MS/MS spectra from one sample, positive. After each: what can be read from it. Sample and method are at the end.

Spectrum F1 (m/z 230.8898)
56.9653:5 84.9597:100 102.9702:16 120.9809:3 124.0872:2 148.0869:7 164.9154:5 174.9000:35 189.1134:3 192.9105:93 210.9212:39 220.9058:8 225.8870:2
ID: Likely inorganic or metal-containing ion. Observed at 14.3 min.

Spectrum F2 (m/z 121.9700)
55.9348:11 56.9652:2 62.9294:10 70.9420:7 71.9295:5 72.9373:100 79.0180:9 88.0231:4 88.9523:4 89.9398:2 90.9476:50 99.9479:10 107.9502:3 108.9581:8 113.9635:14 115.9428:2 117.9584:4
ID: Likely inorganic or metal-containing ion. Observed at 14.3 min.

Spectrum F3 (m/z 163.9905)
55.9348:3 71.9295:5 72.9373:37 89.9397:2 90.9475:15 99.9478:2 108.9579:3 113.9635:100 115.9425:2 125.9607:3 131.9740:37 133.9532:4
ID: Likely inorganic or metal-containing ion. Observed at 14.5 min.

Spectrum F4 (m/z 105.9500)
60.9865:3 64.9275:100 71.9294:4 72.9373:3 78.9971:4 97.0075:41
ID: Likely inorganic or metal-containing ion. This scan alone may not settle the call. Observed at 14.5 min.

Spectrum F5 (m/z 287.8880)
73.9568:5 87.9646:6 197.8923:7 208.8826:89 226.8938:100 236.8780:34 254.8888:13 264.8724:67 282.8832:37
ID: Likely inorganic or metal-containing ion. Observed at 14.5 min.

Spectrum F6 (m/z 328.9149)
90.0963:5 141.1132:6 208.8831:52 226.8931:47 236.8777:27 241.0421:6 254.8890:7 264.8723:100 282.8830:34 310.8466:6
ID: Likely inorganic or metal-containing ion. Observed at 14.5 min.

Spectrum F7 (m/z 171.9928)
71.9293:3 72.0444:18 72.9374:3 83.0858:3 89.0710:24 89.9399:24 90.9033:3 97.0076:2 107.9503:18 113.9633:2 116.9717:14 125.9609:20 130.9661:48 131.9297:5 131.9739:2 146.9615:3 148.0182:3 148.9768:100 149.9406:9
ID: Likely inorganic or metal-containing ion. Observed at 15.1 min.

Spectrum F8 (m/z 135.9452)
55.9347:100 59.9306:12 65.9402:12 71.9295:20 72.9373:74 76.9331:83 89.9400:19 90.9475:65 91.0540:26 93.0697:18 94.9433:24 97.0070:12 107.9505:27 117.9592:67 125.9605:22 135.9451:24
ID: Likely inorganic or metal-containing ion. Observed at 15.2 min.

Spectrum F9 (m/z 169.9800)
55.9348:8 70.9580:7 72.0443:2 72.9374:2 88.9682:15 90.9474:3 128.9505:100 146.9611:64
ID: Likely inorganic or metal-containing ion. Observed at 15.3 min.

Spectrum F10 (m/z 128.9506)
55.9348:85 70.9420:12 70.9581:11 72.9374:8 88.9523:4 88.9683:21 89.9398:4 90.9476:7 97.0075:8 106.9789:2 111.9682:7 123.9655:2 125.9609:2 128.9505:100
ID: Likely inorganic or metal-containing ion. Observed at 15.8 min.

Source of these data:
Acquired on: Q Exactive
Study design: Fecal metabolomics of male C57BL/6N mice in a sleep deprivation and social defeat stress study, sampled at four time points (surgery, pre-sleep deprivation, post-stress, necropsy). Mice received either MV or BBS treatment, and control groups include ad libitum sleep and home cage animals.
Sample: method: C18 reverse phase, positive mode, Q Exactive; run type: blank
Title: ONR Primary - Stool
